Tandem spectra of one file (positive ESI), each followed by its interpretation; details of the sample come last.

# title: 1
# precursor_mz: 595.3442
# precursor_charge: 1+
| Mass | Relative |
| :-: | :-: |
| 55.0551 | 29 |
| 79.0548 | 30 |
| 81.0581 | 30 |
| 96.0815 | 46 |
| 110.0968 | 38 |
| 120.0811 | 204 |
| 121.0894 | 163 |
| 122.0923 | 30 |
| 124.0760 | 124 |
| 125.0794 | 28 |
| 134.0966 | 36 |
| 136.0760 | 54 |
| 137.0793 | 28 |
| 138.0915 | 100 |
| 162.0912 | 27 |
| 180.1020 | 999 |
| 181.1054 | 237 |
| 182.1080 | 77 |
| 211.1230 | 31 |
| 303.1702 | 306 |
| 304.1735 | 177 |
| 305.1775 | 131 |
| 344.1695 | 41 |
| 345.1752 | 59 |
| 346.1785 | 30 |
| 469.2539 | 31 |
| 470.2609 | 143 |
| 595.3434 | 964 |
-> Fragments with one fitting formula: 138.0915 C8H12NO+, 136.0760 C8H10NO+, 124.0760 C7H10NO+, 120.0811 C8H10N+. Commonly read as 120.0811 (phenylalanine immonium), though other structures fit. tR 3.5 min.

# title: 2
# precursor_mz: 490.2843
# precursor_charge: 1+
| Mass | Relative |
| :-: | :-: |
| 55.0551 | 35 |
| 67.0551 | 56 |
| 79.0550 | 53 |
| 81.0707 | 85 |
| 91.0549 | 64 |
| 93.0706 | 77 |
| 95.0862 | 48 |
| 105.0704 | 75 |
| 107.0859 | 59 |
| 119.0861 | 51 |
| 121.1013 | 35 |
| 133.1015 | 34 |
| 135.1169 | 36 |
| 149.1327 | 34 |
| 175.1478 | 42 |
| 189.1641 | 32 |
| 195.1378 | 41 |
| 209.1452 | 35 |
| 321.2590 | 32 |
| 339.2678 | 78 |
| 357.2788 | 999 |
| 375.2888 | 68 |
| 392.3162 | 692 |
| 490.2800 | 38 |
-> Ranked ion formulas (unconfirmed): C24H46NO5P2+, score 0.14. Fragments with one fitting formula: 119.0861 C9H11+, 107.0859 C8H11+, 105.0704 C8H9+, 93.0706 C7H9+, 91.0549 C7H7+. tR 3.5 min.

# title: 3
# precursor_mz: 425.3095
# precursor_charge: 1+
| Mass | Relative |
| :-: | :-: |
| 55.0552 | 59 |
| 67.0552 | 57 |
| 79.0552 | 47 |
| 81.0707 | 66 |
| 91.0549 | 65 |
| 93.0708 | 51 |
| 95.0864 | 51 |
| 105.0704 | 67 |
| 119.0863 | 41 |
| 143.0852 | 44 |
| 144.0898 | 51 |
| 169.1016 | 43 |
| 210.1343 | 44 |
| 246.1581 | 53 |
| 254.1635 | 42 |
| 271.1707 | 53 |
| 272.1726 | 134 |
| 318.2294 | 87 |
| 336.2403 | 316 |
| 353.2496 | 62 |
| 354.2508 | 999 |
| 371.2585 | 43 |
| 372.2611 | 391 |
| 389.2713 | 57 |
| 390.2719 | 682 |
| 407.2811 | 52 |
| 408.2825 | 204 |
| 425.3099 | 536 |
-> Ion formula C24H42NO5+; adduct and structure open. What was isolated is the M+1 isotope of that ion. tR 3.5 min.

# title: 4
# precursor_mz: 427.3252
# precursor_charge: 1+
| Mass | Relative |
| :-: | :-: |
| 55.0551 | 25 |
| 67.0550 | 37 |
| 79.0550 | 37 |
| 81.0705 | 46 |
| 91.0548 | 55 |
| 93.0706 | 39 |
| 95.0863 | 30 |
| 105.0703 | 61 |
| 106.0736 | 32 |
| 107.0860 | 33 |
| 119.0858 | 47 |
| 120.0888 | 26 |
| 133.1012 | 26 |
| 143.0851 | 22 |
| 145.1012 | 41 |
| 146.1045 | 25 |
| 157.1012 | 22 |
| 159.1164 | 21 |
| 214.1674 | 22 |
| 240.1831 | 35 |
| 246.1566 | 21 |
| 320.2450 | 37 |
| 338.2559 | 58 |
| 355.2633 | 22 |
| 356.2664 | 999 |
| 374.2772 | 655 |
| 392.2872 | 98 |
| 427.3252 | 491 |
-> Ion formula C24H44NO5+; adduct and structure open. What was isolated is the M+1 isotope of that ion. tR 3.5 min.

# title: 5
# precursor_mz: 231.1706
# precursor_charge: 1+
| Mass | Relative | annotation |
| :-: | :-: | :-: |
| 55.0551 | 95 | C4H7+ |
| 69.0708 | 46 | C5H9+ |
| 72.0815 | 778 | C4H10N+ |
| 86.0971 | 999 | C5H12N+ |
| 118.0866 | 36 |  |
| 128.1072 | 50 | C7H14NO+ |
| 132.1018 | 49 | C6H14NO2+ |
| 185.1651 | 63 | C10H21N2O+ |
| 231.1708 | 225 | precursor |
-> [M+H]+ of C11H22N2O3; a weak lead is ValylIsoleucine, CCC(C)C(NC(=O)C(N)C(C)C)C(=O)O or something close to it. Class: Carboxylic acids and derivatives. tR 3.6 min.

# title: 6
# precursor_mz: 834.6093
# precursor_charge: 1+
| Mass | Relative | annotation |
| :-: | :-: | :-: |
| 55.0552 | 45 | C4H7+ |
| 67.0551 | 53 | C5H7+ |
| 79.0550 | 46 | C6H7+ |
| 81.0706 | 75 | C6H9+ |
| 91.0549 | 63 | C7H7+ |
| 93.0705 | 67 | C7H9+ |
| 95.0863 | 63 | C7H11+ |
| 105.0704 | 113 | C8H9+ |
| 107.0859 | 67 | C8H11+ |
| 119.0859 | 95 | C9H11+ |
| 121.1017 | 35 |  |
| 131.0856 | 60 | C10H11+ |
| 133.1016 | 56 | C10H13+ |
| 143.0854 | 42 | C11H11+ |
| 145.1015 | 82 | C11H13+ |
| 147.1169 | 31 |  |
| 157.1014 | 52 | C12H13+ |
| 159.1168 | 53 | C12H15+ |
| 171.1174 | 36 |  |
| 185.1329 | 32 |  |
| 239.1787 | 61 |  |
| 319.2424 | 32 |  |
| 337.2519 | 57 |  |
| 355.2632 | 999 | C24H35O2+ |
| 373.2737 | 560 | C24H37O3+ |
| 426.3214 | 434 | C24H44NO5+ |
| 817.5822 | 487 | C48H81O10+ |
| 834.6081 | 71 | precursor |
-> Tentatively cholic acid, CC(CCC(=O)O)C1CCC2C3C(O)CC4CC(O)CCC4(C)C3CC(O)C12C (C24H40O5, [2M+NH4]+). Class: Steroids and steroid derivatives. This ion alone may not settle the call. tR 3.6 min.

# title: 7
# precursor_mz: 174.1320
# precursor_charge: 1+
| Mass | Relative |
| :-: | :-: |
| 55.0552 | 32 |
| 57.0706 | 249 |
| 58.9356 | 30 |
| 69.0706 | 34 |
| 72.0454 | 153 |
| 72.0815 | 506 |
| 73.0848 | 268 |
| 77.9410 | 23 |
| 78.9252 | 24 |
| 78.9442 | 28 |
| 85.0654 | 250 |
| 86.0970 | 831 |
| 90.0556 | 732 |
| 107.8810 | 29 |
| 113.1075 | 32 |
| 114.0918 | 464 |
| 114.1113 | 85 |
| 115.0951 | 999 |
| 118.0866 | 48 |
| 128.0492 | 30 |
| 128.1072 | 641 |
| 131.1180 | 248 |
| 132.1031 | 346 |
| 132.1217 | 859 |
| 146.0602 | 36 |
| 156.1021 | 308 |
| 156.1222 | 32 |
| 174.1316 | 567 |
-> Ion formula C8H17N2O2+; adduct and structure open. Class: Carboxylic acids and derivatives. What was isolated is the M+1 isotope of that ion. The spectrum may be mixed. tR 3.8 min.

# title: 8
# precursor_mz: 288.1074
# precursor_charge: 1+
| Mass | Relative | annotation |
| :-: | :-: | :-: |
| 55.0188 | 25 |  |
| 55.0552 | 21 |  |
| 60.0454 | 50 |  |
| 67.0550 | 25 |  |
| 72.0817 | 74 |  |
| 79.0551 | 22 |  |
| 91.0551 | 25 |  |
| 95.0499 | 27 |  |
| 107.8785 | 20 |  |
| 127.0398 | 50 | C6H7O3+ |
| 143.1185 | 26 |  |
| 151.0399 | 63 | C8H7O3+ |
| 165.0551 | 225 | C9H9O3+ |
| 179.0705 | 45 | C10H11O3+ |
| 183.0651 | 115 | C9H11O4+ |
| 193.0496 | 119 | C10H9O4+ |
| 207.0657 | 22 |  |
| 211.0606 | 47 | C10H11O5+ |
| 225.0764 | 171 | C11H13O5+ |
| 235.0601 | 128 | C12H11O5+ |
| 243.0862 | 142 | C11H15O6+ |
| 253.0709 | 361 | C12H13O6+ |
| 270.1708 | 26 |  |
| 270.2791 | 74 |  |
| 271.0813 | 999 | C12H15O7+ |
-> Ion C12H18NO7+, likely [M+NH4]+ of C12H14O7; structure open. tR 4.1 min.

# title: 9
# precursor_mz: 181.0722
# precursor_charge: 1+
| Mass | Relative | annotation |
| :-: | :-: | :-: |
| 55.0301 | 6 | C2H3N2+ |
| 67.0299 | 46 | C3H3N2+ |
| 69.0455 | 33 | C3H5N2+ |
| 83.0608 | 17 | C4H7N2+ |
| 96.0563 | 15 | C4H6N3+ |
| 108.0560 | 20 | C5H6N3+ |
| 108.0679 | 11 | C6H8N2+• |
| 109.0763 | 5 | C6H9N2+ |
| 110.0716 | 19 | C5H8N3+ |
| 122.0591 | 19 | C5H6N4+• |
| 124.0507 | 89 | C5H6N3O+ |
| 135.0667 | 8 | C6H7N4+ |
| 135.0914 | 30 |  |
| 137.0820 | 18 | C6H9N4+ |
| 138.0660 | 39 | C6H8N3O+ |
| 138.0916 | 38 |  |
| 142.0612 | 18 | C5H8N3O2+ |
| 163.0615 | 6 | C7H7N4O+ |
| 163.0870 | 8 |  |
| 181.0721 | 999 | precursor |
-> [M+H]+ of C7H8N4O2; a weak lead is Theobromine, Cn1cnc2c1c(=O)[nH]c(=O)n2C or something close to it. Class: Imidazopyrimidines. tR 4.1 min.
Candidates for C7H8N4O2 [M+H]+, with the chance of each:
  Theobromine, Cn1cnc2c1c(=O)[nH]c(=O)n2C (0.28)
  3,7-dimethyl-9H-purine-6,8-dione, Cn1cnc(=O)c2c1[nH]c(=O)n2C (0.13)
  1,6-dimethylimidazo[1,2-a][1,3,5]triazine-2,4-dione, Cc1cnc2n(C)c(=O)[nH]c(=O)n12 (0.09)
  1,7-dimethyl-9H-purine-6,8-dione, Cn1cnc2[nH]c(=O)n(C)c2c1=O (0.06)
  Cn1c(O)nc2c1cnc(=O)n2C (in silico) (0.06)
  other (0.38)

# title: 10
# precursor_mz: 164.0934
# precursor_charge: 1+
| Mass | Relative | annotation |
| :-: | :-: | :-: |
| 71.0612 | 17 | C3H7N2+ |
| 72.9224 | 5 |  |
| 83.0521 | 5 |  |
| 86.9088 | 5 |  |
| 91.0542 | 9 |  |
| 94.0405 | 6 | C4H4N3+ |
| 100.0252 | 17 |  |
| 107.8790 | 6 |  |
| 108.0439 | 6 |  |
| 119.0353 | 15 | C5H3N4+ |
| 120.0433 | 26 | C5H4N4+• |
| 121.0513 | 50 | C5H5N4+ |
| 122.0591 | 18 | C5H6N4+• |
| 123.0672 | 17 | C5H7N4+ |
| 136.0758 | 68 |  |
| 149.0697 | 30 | C6H7N5+• |
| 152.0333 | 5 |  |
| 154.8445 | 5 |  |
| 162.0776 | 16 |  |
| 164.0933 | 999 | precursor |
-> Tentatively 6-dimethylaminopurine, CN(C)c1ncnc2nc[nH]c12 (C7H9N5, [M+H]+). Class: Imidazopyrimidines. tR 4.2 min.
Candidates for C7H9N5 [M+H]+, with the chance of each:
  6-dimethylaminopurine, CN(C)c1ncnc2nc[nH]c12 (0.68)
  N,N-dimethyl-3H-imidazo[4,5-b]pyrazin-5-amine, CN(C)c1cnc2nc[nH]c2n1 (0.03)
  other (0.29)

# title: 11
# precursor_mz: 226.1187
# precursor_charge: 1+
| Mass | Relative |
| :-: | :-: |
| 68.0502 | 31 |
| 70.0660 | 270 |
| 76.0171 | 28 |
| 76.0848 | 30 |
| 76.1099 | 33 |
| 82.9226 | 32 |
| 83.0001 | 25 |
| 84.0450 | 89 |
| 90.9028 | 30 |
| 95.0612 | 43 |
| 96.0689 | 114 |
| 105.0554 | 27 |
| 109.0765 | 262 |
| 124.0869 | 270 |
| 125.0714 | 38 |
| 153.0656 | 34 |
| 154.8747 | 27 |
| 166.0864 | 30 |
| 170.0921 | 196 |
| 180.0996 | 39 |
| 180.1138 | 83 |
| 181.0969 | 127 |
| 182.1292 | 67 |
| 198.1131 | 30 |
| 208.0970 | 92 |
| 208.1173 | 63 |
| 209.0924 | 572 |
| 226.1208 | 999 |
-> Precursor loses NH3 to 209.0924, CO2 to 182.1292, CH3NO to 181.0969, CH2O2 to 180.1138. Fragments with one fitting formula: 170.0921 C7H12N3O2+, 125.0714 C6H9N2O+, 124.0869 C6H10N3+, 109.0765 C6H9N2+, 84.0450 C4H6NO+. Commonly read as 84.0450 (glutamate or glutamine fragment), though other structures fit. tR 4.7 min.

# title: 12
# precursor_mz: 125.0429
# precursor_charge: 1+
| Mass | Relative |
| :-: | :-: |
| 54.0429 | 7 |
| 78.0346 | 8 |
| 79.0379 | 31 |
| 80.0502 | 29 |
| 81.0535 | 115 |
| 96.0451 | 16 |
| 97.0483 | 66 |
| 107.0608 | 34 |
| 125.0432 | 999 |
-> Ion formula C6H6NO2+; adduct and structure open. What was isolated is the M+1 isotope of that ion. tR 5.3 min.

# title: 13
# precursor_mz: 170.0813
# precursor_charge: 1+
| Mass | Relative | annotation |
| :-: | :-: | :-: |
| 53.0394 | 13 |  |
| 58.0660 | 13 |  |
| 78.8713 | 14 |  |
| 79.0547 | 60 | C6H7+ |
| 80.0499 | 14 |  |
| 81.0341 | 42 | C5H5O+ |
| 82.0659 | 15 |  |
| 86.0947 | 14 |  |
| 90.0908 | 15 |  |
| 93.0577 | 12 |  |
| 95.0495 | 17 |  |
| 96.0809 | 21 |  |
| 100.0757 | 15 |  |
| 106.0655 | 16 |  |
| 107.8698 | 12 |  |
| 110.0603 | 23 | C6H8NO+ |
| 122.0601 | 24 | C7H8NO+ |
| 124.0759 | 138 | C7H10NO+ |
| 126.0552 | 132 | C6H8NO2+ |
| 128.0702 | 40 | C6H10NO2+ |
| 131.9215 | 14 |  |
| 134.0602 | 323 | C8H8NO+ |
| 142.0866 | 20 |  |
| 152.0709 | 585 | C8H10NO2+ |
| 153.8615 | 16 |  |
| 153.8755 | 12 |  |
| 170.0809 | 999 | precursor |
-> Ion C8H12NO3+, likely [M+H]+ of C8H11NO3; structure open. A better scan would help confirm this. tR 5.4 min.
Candidates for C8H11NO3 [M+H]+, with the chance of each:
  pyridoxine, Cc1ncc(CO)c(CO)c1O (0.32)
  1-[3,4-bis(hydroxymethyl)-1H-pyrrol-2-yl]ethanone, CC(=O)c1[nH]cc(CO)c1CO (0.04)
  other (0.64)

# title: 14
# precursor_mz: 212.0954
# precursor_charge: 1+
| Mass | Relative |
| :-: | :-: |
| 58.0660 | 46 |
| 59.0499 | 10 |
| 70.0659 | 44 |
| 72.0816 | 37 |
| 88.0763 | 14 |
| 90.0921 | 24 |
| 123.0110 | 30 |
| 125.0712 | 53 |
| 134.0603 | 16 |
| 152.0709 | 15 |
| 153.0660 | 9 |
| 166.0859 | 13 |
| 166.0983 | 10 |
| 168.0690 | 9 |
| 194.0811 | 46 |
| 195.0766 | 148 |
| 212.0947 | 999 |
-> Ion formula probably C7H18NO4S+. The call may need more than this one scan. tR 5.4 min.

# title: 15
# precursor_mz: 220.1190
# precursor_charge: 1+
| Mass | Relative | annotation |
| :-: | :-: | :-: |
| 59.0501 | 8 |  |
| 67.0553 | 5 |  |
| 72.0819 | 6 |  |
| 78.9649 | 6 |  |
| 78.9757 | 7 |  |
| 79.0540 | 7 |  |
| 88.0767 | 6 |  |
| 91.0550 | 7 |  |
| 95.0498 | 7 |  |
| 107.8833 | 7 |  |
| 119.0356 | 48 | C5H3N4+ |
| 121.0511 | 19 | C5H5N4+ |
| 128.9176 | 5 |  |
| 136.0618 | 23 | C5H6N5+ |
| 137.0461 | 7 |  |
| 148.0618 | 235 | C6H6N5+ |
| 160.0630 | 7 |  |
| 174.1119 | 8 |  |
| 174.1326 | 5 |  |
| 184.0974 | 11 |  |
| 185.0813 | 9 |  |
| 202.1080 | 50 |  |
| 203.0907 | 5 |  |
| 220.1192 | 999 | precursor |
-> [M+H]+ of C10H13N5O; a weak lead is 3-ethyl-1-(7H-purin-6-yl)azetidin-3-ol, CCC1(O)CN(c2ncnc3nc[nH]c23)C1 or something close to it. Class: Imidazopyrimidines. tR 5.8 min.
Candidates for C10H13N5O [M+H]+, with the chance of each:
  Zeatin, CC(=CCNc1nc[nH]c2ncnc1-2)CO (0.30)
  3-ethyl-1-(7H-purin-6-yl)azetidin-3-ol, CCC1(O)CN(c2ncnc3nc[nH]c23)C1 (0.09)
  other (0.61)

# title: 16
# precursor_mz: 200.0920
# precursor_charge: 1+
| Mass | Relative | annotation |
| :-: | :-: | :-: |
| 72.9735 | 16 |  |
| 80.0503 | 17 |  |
| 94.0655 | 49 | C6H8N+ |
| 98.0969 | 38 | C6H12N+ |
| 108.0810 | 17 |  |
| 109.0526 | 33 |  |
| 122.0606 | 74 | C7H8NO+ |
| 123.0680 | 62 |  |
| 126.0551 | 786 | C6H8NO2+ |
| 135.0667 | 18 |  |
| 136.0758 | 194 | C8H10NO+ |
| 152.0706 | 87 | C8H10NO2+ |
| 154.0864 | 37 | C8H12NO2+ |
| 164.0710 | 105 | C9H10NO2+ |
| 182.0814 | 217 | C9H12NO3+ |
| 200.0916 | 999 | precursor |
-> Ion C9H14NO4+, likely [M+H]+ of C9H13NO4; structure open. tR 5.9 min.
Candidates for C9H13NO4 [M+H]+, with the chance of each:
  Cc1ncc(CO)c(C(O)CO)c1O (in silico) (0.15)
  1-(3-hydroxy-6-methyl-2-pyridinyl)propane-1,2,3-triol, Cc1ccc(O)c(C(O)C(O)CO)n1 (0.05)
  CC(=O)C1=CC(=O)CC(O)C(CO)N1 (0.04)
  other (0.76)

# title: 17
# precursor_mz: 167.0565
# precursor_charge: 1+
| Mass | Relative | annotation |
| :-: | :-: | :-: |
| 55.0300 | 61 | C2H3N2+ |
| 70.0225 | 7 |  |
| 72.9427 | 7 |  |
| 72.9684 | 7 |  |
| 76.1046 | 9 |  |
| 82.0406 | 51 | C3H4N3+ |
| 82.9887 | 7 |  |
| 83.0149 | 7 |  |
| 83.0249 | 8 |  |
| 83.0617 | 8 |  |
| 95.0493 | 8 |  |
| 100.0667 | 7 |  |
| 107.0860 | 11 |  |
| 110.0353 | 320 | C4H4N3O+ |
| 121.0653 | 11 |  |
| 121.0758 | 7 |  |
| 122.0603 | 9 |  |
| 123.0450 | 6 |  |
| 128.0453 | 22 | C4H6N3O2+ |
| 149.0711 | 10 |  |
| 150.0554 | 22 |  |
| 167.0565 | 999 | precursor |
-> Tentatively 1-Methylxanthine, Cn1c(=O)[nH]c2nc[nH]c2c1=O (C6H6N4O2, [M+H]+). Class: Imidazopyrimidines. tR 5.9 min.
Candidates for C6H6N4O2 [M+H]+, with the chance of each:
  1-Methylxanthine, Cn1c(=O)[nH]c2nc[nH]c2c1=O (0.65)
  other (0.35)

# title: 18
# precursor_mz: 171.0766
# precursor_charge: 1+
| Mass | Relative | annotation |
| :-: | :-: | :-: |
| 56.0502 | 21 |  |
| 58.0660 | 83 | C3H8N+ |
| 72.0450 | 21 |  |
| 81.0451 | 46 | C4H5N2+ |
| 84.0448 | 19 |  |
| 89.0711 | 46 | C3H9N2O+ |
| 96.0687 | 319 |  |
| 97.0766 | 241 | C5H9N2+ |
| 108.0807 | 21 |  |
| 125.0711 | 922 | C6H9N2O+ |
| 125.1072 | 77 |  |
| 153.0651 | 53 |  |
| 171.0755 | 999 | precursor |
-> Tentatively 1-methyl-5-imidazolelactic acid, Cn1cncc1CC(O)C(=O)O (C7H10N2O3, [M+H]+). Class: Azoles. tR 6.1 min.
Candidates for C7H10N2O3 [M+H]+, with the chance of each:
  1-methyl-5-imidazolelactic acid, Cn1cncc1CC(O)C(=O)O (0.54)
  2-hydroxy-3-(1-methylimidazol-4-yl)propanoic acid, Cn1cnc(CC(O)C(=O)O)c1 (0.07)
  other (0.39)

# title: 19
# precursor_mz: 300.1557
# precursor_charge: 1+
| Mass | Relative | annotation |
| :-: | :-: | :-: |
| 56.0504 | 229 | C3H6N+ |
| 70.0659 | 530 | C4H8N+ |
| 82.0658 | 60 | C5H8N+ |
| 84.0452 | 180 | C4H6NO+ |
| 84.0818 | 20 |  |
| 100.0765 | 62 | C5H10NO+ |
| 113.0714 | 119 | C5H9N2O+ |
| 116.0710 | 999 | C5H10NO2+ |
| 141.0658 | 227 | C6H9N2O2+ |
| 157.0975 | 163 | C7H13N2O2+ |
| 173.0922 | 324 | C7H13N2O3+ |
| 185.0922 | 397 | C8H13N2O3+ |
| 199.1078 | 537 | C9H15N2O3+ |
| 256.1291 | 389 | C11H18N3O4+ |
| 282.1403 | 46 |  |
| 300.1551 | 591 | precursor |
-> Ion C13H22N3O5+, likely [M+H]+ of C13H21N3O5; structure open. Class: Carboxylic acids and derivatives. tR 6.2 min.
Candidates, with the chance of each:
  Thr-Thr-Pro, CC(O)C(N)C(=O)NC(C(=O)N1CCCC1C(=O)O)C(C)O as [M+H-H2O]+ (0.15)
  CC=C(N)C(=O)NC(C(=O)N1CCCC1C(=O)O)C(C)O as [M+H]+ (in silico) (0.04)
  other (0.81)

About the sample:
Species: Homo sapiens
Acquired on: Thermo Q Exactive HF hybrid Orbitrap
Run details: clinical group: peanut allergic; material: feces; allergic infant: Allergic 8 yrs; chromatography: HILIC; SeQuant ZIC-pHILIC (150 x 2.1 mm,5um)
Dataset: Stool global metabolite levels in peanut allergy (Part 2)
